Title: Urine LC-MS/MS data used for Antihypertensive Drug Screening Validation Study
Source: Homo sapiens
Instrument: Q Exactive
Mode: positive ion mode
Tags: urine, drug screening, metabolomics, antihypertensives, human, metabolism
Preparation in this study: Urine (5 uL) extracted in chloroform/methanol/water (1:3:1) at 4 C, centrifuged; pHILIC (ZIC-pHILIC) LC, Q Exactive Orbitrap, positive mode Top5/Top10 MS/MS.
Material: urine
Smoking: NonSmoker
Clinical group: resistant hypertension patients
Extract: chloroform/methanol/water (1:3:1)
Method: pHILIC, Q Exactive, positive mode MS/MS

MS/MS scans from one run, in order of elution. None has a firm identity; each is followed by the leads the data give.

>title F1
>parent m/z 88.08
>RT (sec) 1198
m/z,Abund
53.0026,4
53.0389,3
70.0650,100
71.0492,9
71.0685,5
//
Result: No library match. Formula: undetermined.

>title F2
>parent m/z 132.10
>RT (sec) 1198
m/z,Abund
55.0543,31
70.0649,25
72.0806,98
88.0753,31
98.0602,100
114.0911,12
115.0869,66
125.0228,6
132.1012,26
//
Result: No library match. Formula: undetermined. Low-mass fragments fit 114.0911 C6H12NO+, 88.0753 C4H10NO+, 72.0806 C4H10N+, 70.0649 C4H8N+, 55.0543 C4H7+.

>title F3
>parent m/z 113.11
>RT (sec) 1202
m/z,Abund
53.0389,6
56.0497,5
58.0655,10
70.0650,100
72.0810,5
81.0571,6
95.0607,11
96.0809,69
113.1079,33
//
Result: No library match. Formula: undetermined.
